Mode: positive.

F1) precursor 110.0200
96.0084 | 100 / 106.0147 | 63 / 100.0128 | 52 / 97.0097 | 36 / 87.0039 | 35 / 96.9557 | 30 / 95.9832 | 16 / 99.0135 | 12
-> Reads as magnesium adduct ion (MgC2H7O2Na+). A better scan would help confirm this. Confidence 0.77. Observed at 7.0 min.

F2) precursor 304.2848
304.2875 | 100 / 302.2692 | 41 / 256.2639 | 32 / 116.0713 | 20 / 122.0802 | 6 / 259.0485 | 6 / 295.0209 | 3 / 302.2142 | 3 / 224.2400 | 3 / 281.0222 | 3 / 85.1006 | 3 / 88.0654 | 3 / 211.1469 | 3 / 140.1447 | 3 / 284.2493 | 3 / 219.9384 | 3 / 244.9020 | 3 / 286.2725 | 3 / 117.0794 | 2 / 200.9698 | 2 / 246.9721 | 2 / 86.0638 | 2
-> Tentative composition C17H38NO3+. Confidence 0.83. Observed at 7.1 min.
Peaks:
85.1006: C6H13+
116.0713: C5H10NO2+
122.0802: C4H12NO3+
140.1447: C9H18N+
256.2639: C16H34NO+ (CH4O2 lost)
286.2725: C17H36NO2+ (H2O lost)
304.2875: precursor
Candidates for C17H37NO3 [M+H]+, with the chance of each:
N,N-bis(2-hydroxyethyl)tridecan-1-amine oxide, CCCCCCCCCCCCC[N+]([O-])(CCO)CCO 0.29
not listed 0.71

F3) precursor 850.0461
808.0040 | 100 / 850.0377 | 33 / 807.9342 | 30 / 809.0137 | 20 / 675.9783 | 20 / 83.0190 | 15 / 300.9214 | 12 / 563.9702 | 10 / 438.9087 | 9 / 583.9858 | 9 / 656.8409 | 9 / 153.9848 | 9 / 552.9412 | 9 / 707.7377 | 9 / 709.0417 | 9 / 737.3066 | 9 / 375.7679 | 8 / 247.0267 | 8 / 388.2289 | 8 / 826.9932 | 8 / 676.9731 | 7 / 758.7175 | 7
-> Losses from the precursor: C3H6 to 808.0040. Observed at 7.4 min.

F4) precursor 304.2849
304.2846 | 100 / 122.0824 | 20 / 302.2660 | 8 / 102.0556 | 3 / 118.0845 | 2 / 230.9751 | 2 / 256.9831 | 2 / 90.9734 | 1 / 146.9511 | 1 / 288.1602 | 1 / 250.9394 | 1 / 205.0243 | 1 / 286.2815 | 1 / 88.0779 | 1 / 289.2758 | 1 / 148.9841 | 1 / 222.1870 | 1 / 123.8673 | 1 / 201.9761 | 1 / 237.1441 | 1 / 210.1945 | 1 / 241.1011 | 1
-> Tentative composition C17H38NO3+. Confidence 0.68. Observed at 6.9 min.
Peaks:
102.0556: C4H8NO2+
122.0824: C4H12NO3+
304.2846: precursor

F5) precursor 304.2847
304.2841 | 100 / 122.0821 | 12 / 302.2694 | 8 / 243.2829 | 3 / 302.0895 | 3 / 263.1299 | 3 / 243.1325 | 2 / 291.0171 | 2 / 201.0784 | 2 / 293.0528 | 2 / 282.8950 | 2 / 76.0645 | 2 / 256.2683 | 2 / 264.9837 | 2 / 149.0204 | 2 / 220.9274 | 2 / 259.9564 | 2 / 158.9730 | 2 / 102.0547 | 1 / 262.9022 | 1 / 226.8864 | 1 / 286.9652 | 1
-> Tentative composition C17H38NO3+. Observed at 6.9 min.

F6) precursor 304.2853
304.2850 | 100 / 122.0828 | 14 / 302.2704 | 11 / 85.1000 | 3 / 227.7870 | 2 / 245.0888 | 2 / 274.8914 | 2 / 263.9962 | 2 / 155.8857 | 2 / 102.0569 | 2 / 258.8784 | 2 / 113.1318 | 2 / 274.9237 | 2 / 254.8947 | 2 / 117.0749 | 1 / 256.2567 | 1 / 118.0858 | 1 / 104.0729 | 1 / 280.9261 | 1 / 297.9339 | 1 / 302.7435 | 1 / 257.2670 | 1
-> Tentative composition C17H38NO3+. Observed at 6.9 min.

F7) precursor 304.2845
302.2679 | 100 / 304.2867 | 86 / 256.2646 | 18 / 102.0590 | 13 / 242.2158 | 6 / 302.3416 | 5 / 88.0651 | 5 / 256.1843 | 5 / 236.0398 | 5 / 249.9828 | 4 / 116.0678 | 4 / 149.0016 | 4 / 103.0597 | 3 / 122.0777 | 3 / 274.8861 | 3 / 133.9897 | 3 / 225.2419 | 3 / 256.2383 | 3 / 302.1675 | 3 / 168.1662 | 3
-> Tentative composition C17H38NO3+. A better scan would help confirm this. Observed at 7.1 min.

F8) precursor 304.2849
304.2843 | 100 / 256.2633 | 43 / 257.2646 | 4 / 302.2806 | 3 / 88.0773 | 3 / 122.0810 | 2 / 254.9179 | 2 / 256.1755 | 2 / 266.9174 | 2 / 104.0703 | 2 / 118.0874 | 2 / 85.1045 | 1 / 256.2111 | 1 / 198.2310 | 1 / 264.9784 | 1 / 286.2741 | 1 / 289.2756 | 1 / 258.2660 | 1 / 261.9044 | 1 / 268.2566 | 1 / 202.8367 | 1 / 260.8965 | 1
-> Tentative composition C17H38NO3+. A better scan would help confirm this. Confidence 0.87. Observed at 7.1 min.
Peaks:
122.0810: C4H12NO3+
256.2633: C16H34NO+ (CH4O2 lost)
304.2843: precursor

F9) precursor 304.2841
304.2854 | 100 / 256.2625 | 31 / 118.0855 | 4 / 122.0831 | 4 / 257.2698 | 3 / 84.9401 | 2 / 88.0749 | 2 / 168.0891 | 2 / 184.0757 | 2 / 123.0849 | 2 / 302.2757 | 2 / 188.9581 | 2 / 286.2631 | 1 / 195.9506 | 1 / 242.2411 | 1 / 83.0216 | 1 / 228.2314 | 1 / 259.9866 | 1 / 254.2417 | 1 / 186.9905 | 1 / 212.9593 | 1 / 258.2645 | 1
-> Tentative composition C17H38NO3+. A better scan would help confirm this. Confidence 0.87. Observed at 7.0 min.
Peaks:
88.0749: C4H10NO+
118.0855: C5H12NO2+
228.2314: C14H30NO+ (C3H8O2 lost)
256.2625: C16H34NO+ (CH4O2 lost)
304.2854: precursor

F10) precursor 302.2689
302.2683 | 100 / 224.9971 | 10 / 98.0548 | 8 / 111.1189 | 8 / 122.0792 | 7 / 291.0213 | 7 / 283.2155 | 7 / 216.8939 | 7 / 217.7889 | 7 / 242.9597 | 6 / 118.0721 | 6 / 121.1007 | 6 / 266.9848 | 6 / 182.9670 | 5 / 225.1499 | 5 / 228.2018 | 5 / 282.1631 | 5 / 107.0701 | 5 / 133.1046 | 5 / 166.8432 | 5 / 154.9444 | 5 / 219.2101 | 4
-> Tentative composition C17H36NO3+. A better scan would help confirm this. Observed at 7.2 min.

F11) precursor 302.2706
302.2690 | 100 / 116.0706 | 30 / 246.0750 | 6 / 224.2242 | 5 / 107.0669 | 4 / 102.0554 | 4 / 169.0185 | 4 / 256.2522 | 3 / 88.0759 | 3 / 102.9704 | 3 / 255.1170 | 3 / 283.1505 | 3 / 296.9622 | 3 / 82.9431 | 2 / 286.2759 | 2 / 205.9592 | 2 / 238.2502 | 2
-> Likely formula C17H35NO3 ([M+H]+, ion C17H36NO3+). A better scan would help confirm this. Confidence 0.75. Observed at 7.1 min.
Peaks:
88.0759: C4H10NO+
102.0554: C4H8NO2+
116.0706: C5H10NO2+
302.2690: precursor

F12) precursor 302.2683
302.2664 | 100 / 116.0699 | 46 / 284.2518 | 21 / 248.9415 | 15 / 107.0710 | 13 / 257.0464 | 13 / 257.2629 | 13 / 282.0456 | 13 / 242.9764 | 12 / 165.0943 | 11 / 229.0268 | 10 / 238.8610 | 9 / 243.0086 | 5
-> Unknown. Observed at 7.2 min.

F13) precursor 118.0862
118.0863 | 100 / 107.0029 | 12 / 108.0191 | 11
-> Tentative composition C5H12NO2+. A better scan would help confirm this. Observed at 7.1 min.

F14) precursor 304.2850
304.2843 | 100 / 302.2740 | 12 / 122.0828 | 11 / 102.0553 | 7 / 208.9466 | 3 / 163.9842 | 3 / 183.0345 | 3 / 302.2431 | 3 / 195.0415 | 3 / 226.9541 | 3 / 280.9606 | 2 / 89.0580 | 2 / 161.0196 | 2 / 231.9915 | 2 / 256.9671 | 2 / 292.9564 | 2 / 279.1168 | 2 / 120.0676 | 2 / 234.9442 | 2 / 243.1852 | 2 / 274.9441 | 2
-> Tentative composition C17H38NO3+. A better scan would help confirm this. Observed at 6.9 min.

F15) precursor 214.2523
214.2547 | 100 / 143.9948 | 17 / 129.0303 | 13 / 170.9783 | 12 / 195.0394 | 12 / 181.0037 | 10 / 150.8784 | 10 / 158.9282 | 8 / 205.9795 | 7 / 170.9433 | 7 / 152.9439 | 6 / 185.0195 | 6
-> Tentative composition C14H32N+. A better scan would help confirm this. Observed at 7.5 min.

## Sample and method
Sample origin: Mus musculus
Instrument: maXis
Study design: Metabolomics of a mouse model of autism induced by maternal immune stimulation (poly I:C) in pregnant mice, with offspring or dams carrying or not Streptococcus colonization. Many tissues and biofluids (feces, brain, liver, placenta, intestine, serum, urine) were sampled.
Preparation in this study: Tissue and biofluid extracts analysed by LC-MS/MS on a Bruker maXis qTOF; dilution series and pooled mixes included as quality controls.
Sample metadata: treatment: poly I:C, Streptococcus; material: urine
Data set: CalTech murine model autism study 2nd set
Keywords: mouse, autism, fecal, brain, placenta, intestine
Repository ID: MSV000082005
